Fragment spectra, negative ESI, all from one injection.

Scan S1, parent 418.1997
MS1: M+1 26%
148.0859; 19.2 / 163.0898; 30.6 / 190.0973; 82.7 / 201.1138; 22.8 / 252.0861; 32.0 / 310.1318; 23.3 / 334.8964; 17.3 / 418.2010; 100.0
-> Best ion formula, uncertain: C22H24N7O2-. This scan alone may not settle the call. Retention time: 323 s.
Fragment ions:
  418.2010: precursor
  310.1318: C16H16N5O2-
  201.1138: C11H13N4-
  190.0973: C8H10N6-•
Candidates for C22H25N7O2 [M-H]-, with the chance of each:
  Cn1cc(-c2[nH]c3cc(NC(=O)C(N)C4CCCCC4)cc4c3c2C=NNC4=O)cn1 24%
  Cc1n[nH]c(C)c1Cc1c(C(=O)N2CCC(c3ccnc4ccnn34)CC2)noc1C 3%
  something else 73%

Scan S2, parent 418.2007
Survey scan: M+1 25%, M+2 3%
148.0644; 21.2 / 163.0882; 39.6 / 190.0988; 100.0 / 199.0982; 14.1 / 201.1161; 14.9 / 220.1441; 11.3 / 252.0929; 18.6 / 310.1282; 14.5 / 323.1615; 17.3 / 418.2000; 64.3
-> C22H24N7O2-; most likely C22H25N7O2 as [M-H]-. No structure assigned. Retention time: 326 s.
Fragment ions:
  418.2000: precursor
  323.1615: C17H19N6O- loss of C5H5NO
  220.1441: C10H16N6-•
  201.1161: C13H15NO-•
  199.0982: C11H11N4-
  190.0988: C10H12N3O-
  163.0882: C9H11N2O-
  148.0644: C8H8N2O-•

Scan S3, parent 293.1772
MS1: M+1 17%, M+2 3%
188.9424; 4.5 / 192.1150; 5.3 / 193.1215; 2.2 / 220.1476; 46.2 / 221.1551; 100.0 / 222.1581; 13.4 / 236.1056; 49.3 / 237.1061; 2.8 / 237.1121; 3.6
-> [M-H]- of C17H26O4; a weak lead is CC(C)(C)C1=CC(O)(CCC(=O)O)C=C(C(C)(C)C)C1=O or something close to it. Retention time: 327 s.
Fragment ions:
  236.1056: C13H16O4-•
  221.1551: C14H21O2- loss of C3H4O2
  220.1476: C14H20O2-•
Candidates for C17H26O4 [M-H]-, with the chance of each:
  CC(C)(C)C1=CC(O)(CCC(=O)O)C=C(C(C)(C)C)C1=O 44%
  2-(3,5-ditert-butyl-4-hydroxyphenoxy)propanoic acid, CC(Oc1cc(C(C)(C)C)c(O)c(C(C)(C)C)c1)C(=O)O 10%
  something else 46%

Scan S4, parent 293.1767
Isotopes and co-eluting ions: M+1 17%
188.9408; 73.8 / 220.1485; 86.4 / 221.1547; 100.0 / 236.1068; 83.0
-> The ion is C17H25O4-. This scan alone may not settle the call. Retention time: 317 s.

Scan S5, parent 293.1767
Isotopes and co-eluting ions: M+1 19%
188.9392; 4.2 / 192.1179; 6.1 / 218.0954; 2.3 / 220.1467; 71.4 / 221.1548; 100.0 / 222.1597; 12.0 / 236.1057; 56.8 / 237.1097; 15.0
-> [M-H]- of C17H26O4; a weak lead is CC(C)(C)C1=CC(O)(CCC(=O)O)C=C(C(C)(C)C)C1=O or something close to it. Retention time: 329 s.
Fragment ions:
  236.1057: C13H16O4-•
  221.1548: C14H21O2- loss of C3H4O2
  220.1467: C14H20O2-•
Candidates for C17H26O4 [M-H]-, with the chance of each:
  CC(C)(C)C1=CC(O)(CCC(=O)O)C=C(C(C)(C)C)C1=O 44%
  2-(3,5-ditert-butyl-4-hydroxyphenoxy)propanoic acid, CC(Oc1cc(C(C)(C)C)c(O)c(C(C)(C)C)c1)C(=O)O 10%
  something else 46%

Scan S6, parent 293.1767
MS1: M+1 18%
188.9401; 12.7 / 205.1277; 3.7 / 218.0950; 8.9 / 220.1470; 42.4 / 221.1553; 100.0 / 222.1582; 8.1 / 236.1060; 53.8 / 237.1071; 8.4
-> [M-H]- of C17H26O4; a weak lead is CC(C)(C)C1=CC(O)(CCC(=O)O)C=C(C(C)(C)C)C1=O or something close to it. Retention time: 321 s.
Fragment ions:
  236.1060: C13H16O4-•
  221.1553: C14H21O2- loss of C3H4O2
  220.1470: C14H20O2-•
Candidates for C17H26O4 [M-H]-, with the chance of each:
  CC(C)(C)C1=CC(O)(CCC(=O)O)C=C(C(C)(C)C)C1=O 43%
  2-(3,5-ditert-butyl-4-hydroxyphenoxy)propanoic acid, CC(Oc1cc(C(C)(C)C)c(O)c(C(C)(C)C)c1)C(=O)O 10%
  something else 47%

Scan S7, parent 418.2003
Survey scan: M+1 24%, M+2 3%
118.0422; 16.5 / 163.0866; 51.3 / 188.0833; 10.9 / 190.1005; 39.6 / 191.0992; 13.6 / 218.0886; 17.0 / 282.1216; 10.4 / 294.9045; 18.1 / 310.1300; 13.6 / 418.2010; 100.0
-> C22H24N7O2-; most likely C22H25N7O2 as [M-H]-. No structure assigned. Retention time: 325 s.
Fragment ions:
  418.2010: precursor
  310.1300: C16H16N5O2-
  190.1005: C12H14O2-•
  188.0833: C10H10N3O-
  163.0866: C7H9N5-•
  118.0422: C8H6O-•

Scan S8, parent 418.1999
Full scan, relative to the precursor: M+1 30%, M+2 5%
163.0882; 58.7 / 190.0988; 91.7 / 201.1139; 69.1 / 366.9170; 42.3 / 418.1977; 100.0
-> C22H24N7O2-; most likely C22H25N7O2 as [M-H]-. No structure assigned. This scan alone may not settle the call. Retention time: 321 s.
Fragment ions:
  418.1977: precursor
  201.1139: C11H13N4-
  190.0988: C10H12N3O-
  163.0882: C9H11N2O-
Candidates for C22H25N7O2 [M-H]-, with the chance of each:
  Cc1n[nH]c(C)c1Cc1c(C(=O)N2CCC(c3ccnc4ccnn34)CC2)noc1C 13%
  Cn1cc(-c2[nH]c3cc(NC(=O)C(N)C4CCCCC4)cc4c3c2C=NNC4=O)cn1 6%
  something else 81%

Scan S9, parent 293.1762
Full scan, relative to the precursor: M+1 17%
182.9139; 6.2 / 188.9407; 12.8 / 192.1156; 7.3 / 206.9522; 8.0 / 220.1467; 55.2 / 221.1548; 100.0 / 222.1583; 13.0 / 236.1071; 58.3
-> [M-H]- of C17H26O4; a weak lead is CC(C)(C)C1=CC(O)(CCC(=O)O)C=C(C(C)(C)C)C1=O or something close to it. Retention time: 319 s.
Fragment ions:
  221.1548: C14H21O2- loss of C3H4O2
  220.1467: C14H20O2-•
Candidates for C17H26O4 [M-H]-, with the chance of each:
  CC(C)(C)C1=CC(O)(CCC(=O)O)C=C(C(C)(C)C)C1=O 44%
  2-(3,5-ditert-butyl-4-hydroxyphenoxy)propanoic acid, CC(Oc1cc(C(C)(C)C)c(O)c(C(C)(C)C)c1)C(=O)O 10%
  something else 46%

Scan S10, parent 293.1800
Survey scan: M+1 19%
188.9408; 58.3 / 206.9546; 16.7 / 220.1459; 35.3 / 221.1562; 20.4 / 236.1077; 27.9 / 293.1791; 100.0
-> The ion is C14H29O4S-. This scan alone may not settle the call. Retention time: 431 s.

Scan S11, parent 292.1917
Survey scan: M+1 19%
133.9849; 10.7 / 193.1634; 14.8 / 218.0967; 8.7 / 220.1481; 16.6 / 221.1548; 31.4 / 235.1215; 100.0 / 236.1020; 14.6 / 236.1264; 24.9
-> Formula candidates: C17H26NO3-, score 0.67. If right, neutral C17H27NO3, [M-H]-. Retention time: 380 s.

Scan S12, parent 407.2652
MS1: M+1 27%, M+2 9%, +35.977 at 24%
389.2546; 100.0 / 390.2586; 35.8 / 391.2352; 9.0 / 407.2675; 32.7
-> Best ion formula, uncertain: C20H39O8-. This scan alone may not settle the call. Retention time: 503 s.
Fragment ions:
  407.2675: precursor
  391.2352: C19H35O8- loss of CH4
  389.2546: C20H37O7- loss of H2O

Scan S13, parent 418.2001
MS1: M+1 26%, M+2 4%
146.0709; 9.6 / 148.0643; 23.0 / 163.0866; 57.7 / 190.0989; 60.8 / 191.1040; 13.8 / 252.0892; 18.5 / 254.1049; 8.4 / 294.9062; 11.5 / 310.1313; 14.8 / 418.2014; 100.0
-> C22H24N7O2-; most likely C22H25N7O2 as [M-H]-. No structure assigned. Retention time: 330 s.
Fragment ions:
  418.2014: precursor
  310.1313: C16H16N5O2-
  254.1049: C13H12N5O-
  252.0892: C13H10N5O-
  190.0989: C10H12N3O-
  163.0866: C7H9N5-•
  148.0643: C8H8N2O-•

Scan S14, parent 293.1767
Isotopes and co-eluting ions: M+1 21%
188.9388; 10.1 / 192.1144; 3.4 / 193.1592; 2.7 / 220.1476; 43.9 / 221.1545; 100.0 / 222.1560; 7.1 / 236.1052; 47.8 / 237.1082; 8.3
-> [M-H]- of C17H26O4; a weak lead is CC(C)(C)C1=CC(O)(CCC(=O)O)C=C(C(C)(C)C)C1=O or something close to it. Retention time: 322 s.
Fragment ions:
  236.1052: C13H16O4-•
  221.1545: C14H21O2- loss of C3H4O2
  220.1476: C14H20O2-•
Candidates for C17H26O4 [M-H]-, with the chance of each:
  CC(C)(C)C1=CC(O)(CCC(=O)O)C=C(C(C)(C)C)C1=O 44%
  2-(3,5-ditert-butyl-4-hydroxyphenoxy)propanoic acid, CC(Oc1cc(C(C)(C)C)c(O)c(C(C)(C)C)c1)C(=O)O 10%
  something else 46%

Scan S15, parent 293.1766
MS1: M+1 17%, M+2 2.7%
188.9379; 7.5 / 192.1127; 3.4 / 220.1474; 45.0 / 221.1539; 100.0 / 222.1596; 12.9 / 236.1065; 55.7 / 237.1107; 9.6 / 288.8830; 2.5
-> [M-H]- of C17H26O4; a weak lead is CC(C)(C)C1=CC(O)(CCC(=O)O)C=C(C(C)(C)C)C1=O or something close to it. Retention time: 323 s.
Fragment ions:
  236.1065: C13H16O4-•
  221.1539: C14H21O2- loss of C3H4O2
  220.1474: C14H20O2-•
Candidates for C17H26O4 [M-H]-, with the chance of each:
  CC(C)(C)C1=CC(O)(CCC(=O)O)C=C(C(C)(C)C)C1=O 44%
  2-(3,5-ditert-butyl-4-hydroxyphenoxy)propanoic acid, CC(Oc1cc(C(C)(C)C)c(O)c(C(C)(C)C)c1)C(=O)O 10%
  something else 46%

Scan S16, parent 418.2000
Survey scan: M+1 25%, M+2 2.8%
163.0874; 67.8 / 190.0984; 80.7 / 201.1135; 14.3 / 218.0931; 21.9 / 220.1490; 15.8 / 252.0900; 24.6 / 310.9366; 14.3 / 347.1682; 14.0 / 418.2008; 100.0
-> C22H24N7O2-; most likely C22H25N7O2 as [M-H]-. No structure assigned. Retention time: 332 s.
Fragment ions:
  418.2008: precursor
  252.0900: C13H10N5O-
  218.0931: C11H12N3O2-
  190.0984: C10H12N3O-
  163.0874: C9H11N2O-

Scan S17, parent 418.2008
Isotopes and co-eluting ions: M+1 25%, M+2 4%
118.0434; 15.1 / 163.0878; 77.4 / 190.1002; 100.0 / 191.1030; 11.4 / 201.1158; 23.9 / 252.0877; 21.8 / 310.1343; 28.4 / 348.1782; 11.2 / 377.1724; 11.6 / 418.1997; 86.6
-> C22H24N7O2-; most likely C22H25N7O2 as [M-H]-. No structure assigned. Retention time: 327 s.
Fragment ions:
  418.1997: precursor
  377.1724: C20H21N6O2- loss of C2H3N
  201.1158: C13H15NO-•
  190.1002: C12H14O2-•
  163.0878: C9H11N2O-
  118.0434: C8H6O-•

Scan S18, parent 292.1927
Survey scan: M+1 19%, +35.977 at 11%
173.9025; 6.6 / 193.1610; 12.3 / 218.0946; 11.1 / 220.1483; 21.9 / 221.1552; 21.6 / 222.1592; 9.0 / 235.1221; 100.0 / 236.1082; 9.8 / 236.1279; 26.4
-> Formula candidates: C17H26NO3-, score 0.67. If right, neutral C17H27NO3, [M-H]-. Retention time: 379 s.

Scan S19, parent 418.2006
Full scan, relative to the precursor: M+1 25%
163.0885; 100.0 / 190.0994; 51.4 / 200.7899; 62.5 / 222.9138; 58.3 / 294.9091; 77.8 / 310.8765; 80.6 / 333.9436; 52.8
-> Best ion formula, uncertain: C22H24N7O2-. This scan alone may not settle the call. Some main peaks are unassigned, so the spectrum may be mixed. Retention time: 314 s.

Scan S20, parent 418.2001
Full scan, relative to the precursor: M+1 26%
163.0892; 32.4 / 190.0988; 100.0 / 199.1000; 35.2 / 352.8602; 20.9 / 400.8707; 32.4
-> Best ion formula, uncertain: C22H24N7O2-. Retention time: 315 s.
Fragment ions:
  190.0988: C10H12N3O-
Candidates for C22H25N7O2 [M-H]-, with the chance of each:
  Cn1cc(-c2[nH]c3cc(NC(=O)C(N)C4CCCCC4)cc4c3c2C=NNC4=O)cn1 30%
  something else 70%

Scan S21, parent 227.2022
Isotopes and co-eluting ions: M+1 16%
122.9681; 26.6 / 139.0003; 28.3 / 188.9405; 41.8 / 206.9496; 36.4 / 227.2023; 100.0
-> Best ion formula, uncertain: C14H27O2-. Some main peaks are unassigned, so the spectrum may be mixed. Retention time: 479 s.

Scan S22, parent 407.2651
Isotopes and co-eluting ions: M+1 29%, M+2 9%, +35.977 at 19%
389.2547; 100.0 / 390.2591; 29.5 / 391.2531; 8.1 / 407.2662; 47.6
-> Best ion formula, uncertain: C20H39O8-. This scan alone may not settle the call. Retention time: 501 s.
Fragment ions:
  407.2662: precursor
  389.2547: C20H37O7- loss of H2O

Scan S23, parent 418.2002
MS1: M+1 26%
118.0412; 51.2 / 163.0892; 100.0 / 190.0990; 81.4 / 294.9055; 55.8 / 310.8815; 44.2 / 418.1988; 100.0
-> Best ion formula, uncertain: C22H24N7O2-. This scan alone may not settle the call. Retention time: 316 s.

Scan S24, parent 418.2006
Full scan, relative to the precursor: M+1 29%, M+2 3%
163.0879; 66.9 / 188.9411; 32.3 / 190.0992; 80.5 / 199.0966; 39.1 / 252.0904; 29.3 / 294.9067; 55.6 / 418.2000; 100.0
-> C22H24N7O2-; most likely C22H25N7O2 as [M-H]-. No structure assigned. Retention time: 322 s.
Fragment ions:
  418.2000: precursor
  252.0904: C15H12N2O2-•
  190.0992: C10H12N3O-
  163.0879: C9H11N2O-

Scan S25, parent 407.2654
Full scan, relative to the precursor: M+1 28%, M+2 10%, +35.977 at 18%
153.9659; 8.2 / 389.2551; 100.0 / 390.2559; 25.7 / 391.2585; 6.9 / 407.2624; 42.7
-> Best ion formula, uncertain: C20H39O8-. This scan alone may not settle the call. Retention time: 499 s.
Fragment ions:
  407.2624: precursor
  389.2551: C20H37O7- loss of H2O

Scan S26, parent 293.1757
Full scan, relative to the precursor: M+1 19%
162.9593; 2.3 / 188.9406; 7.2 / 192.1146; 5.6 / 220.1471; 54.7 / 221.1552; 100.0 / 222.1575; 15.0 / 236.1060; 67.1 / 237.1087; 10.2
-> [M-H]- of C17H26O4; a weak lead is CC(C)(C)C1=CC(O)(CCC(=O)O)C=C(C(C)(C)C)C1=O or something close to it. Retention time: 333 s.
Fragment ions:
  236.1060: C13H16O4-•
  221.1552: C14H21O2- loss of C3H4O2
  220.1471: C14H20O2-•
Candidates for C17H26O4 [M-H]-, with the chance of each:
  CC(C)(C)C1=CC(O)(CCC(=O)O)C=C(C(C)(C)C)C1=O 44%
  2-(3,5-ditert-butyl-4-hydroxyphenoxy)propanoic acid, CC(Oc1cc(C(C)(C)C)c(O)c(C(C)(C)C)c1)C(=O)O 10%
  something else 46%

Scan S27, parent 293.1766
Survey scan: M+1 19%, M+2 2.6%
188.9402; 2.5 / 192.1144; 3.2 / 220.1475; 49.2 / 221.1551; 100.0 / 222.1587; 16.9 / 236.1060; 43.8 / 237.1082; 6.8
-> [M-H]- of C17H26O4; a weak lead is CC(C)(C)C1=CC(O)(CCC(=O)O)C=C(C(C)(C)C)C1=O or something close to it. Retention time: 330 s.
Fragment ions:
  236.1060: C13H16O4-•
  221.1551: C14H21O2- loss of C3H4O2
  220.1475: C14H20O2-•
Candidates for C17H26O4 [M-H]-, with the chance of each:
  CC(C)(C)C1=CC(O)(CCC(=O)O)C=C(C(C)(C)C)C1=O 44%
  2-(3,5-ditert-butyl-4-hydroxyphenoxy)propanoic acid, CC(Oc1cc(C(C)(C)C)c(O)c(C(C)(C)C)c1)C(=O)O 10%
  something else 46%

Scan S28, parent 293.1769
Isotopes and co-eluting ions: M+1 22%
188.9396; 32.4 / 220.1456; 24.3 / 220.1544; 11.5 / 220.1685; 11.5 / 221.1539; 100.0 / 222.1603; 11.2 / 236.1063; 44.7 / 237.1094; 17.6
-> C17H25O4-; most likely C17H26O4 as [M-H]-. No structure assigned. Class: Prenol lipids. This scan alone may not settle the call. Retention time: 318 s.
Fragment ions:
  236.1063: C13H16O4-•
  221.1539: C14H21O2- loss of C3H4O2
Candidates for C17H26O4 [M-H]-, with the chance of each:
  6-Gingerol, CCCCCC(O)CC(=O)CCc1ccc(O)c(OC)c1 27%
  Embelin, CCCCCCCC=CCCc1c(O)c(O)cc(O)c1O 5%
  something else 68%

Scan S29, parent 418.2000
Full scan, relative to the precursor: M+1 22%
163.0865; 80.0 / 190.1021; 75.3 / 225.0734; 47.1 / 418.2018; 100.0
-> The ion is C22H24N7O2-. This scan alone may not settle the call. Retention time: 317 s.

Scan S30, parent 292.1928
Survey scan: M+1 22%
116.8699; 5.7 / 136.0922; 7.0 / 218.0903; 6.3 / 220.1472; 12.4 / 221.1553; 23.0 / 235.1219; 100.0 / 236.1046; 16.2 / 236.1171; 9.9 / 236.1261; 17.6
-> Formula candidates: C17H26NO3-, score 0.78. If right, neutral C17H27NO3, [M-H]-. Retention time: 376 s.

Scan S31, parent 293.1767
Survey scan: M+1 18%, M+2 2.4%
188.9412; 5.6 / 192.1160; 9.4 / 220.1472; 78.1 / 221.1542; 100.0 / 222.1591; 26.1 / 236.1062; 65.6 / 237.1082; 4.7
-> [M-H]- of C17H26O4; a weak lead is CC(C)(C)C1=CC(O)(CCC(=O)O)C=C(C(C)(C)C)C1=O or something close to it. Retention time: 326 s.
Fragment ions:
  236.1062: C13H16O4-•
  221.1542: C14H21O2- loss of C3H4O2
  220.1472: C14H20O2-•
Candidates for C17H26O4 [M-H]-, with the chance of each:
  CC(C)(C)C1=CC(O)(CCC(=O)O)C=C(C(C)(C)C)C1=O 44%
  2-(3,5-ditert-butyl-4-hydroxyphenoxy)propanoic acid, CC(Oc1cc(C(C)(C)C)c(O)c(C(C)(C)C)c1)C(=O)O 10%
  something else 46%

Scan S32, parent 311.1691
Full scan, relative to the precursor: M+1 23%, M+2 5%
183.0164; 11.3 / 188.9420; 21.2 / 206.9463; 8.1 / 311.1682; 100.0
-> The ion is C17H27O3S-. This scan alone may not settle the call. Retention time: 412 s.

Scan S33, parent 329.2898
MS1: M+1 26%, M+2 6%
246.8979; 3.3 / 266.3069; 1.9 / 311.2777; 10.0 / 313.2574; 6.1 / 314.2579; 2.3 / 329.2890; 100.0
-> Best ion formula, uncertain: C20H41OS-. This scan alone may not settle the call. Retention time: 505 s.
Fragment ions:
  329.2890: precursor
  313.2574: C19H37OS- loss of CH4
  311.2777: C20H39S- loss of H2O

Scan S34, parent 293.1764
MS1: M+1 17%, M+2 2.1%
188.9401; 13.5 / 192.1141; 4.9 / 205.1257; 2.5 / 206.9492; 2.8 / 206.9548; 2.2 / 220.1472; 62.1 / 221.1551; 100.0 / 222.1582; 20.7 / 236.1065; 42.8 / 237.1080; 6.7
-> [M-H]- of C17H26O4; a weak lead is CC(C)(C)C1=CC(O)(CCC(=O)O)C=C(C(C)(C)C)C1=O or something close to it. Retention time: 325 s.
Fragment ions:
  221.1551: C14H21O2- loss of C3H4O2
  220.1472: C14H20O2-•
Candidates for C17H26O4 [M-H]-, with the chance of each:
  CC(C)(C)C1=CC(O)(CCC(=O)O)C=C(C(C)(C)C)C1=O 43%
  2-(3,5-ditert-butyl-4-hydroxyphenoxy)propanoic acid, CC(Oc1cc(C(C)(C)C)c(O)c(C(C)(C)C)c1)C(=O)O 10%
  something else 47%

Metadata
MS platform: Bruker timsTOF
Sample: run type: blank
Dataset: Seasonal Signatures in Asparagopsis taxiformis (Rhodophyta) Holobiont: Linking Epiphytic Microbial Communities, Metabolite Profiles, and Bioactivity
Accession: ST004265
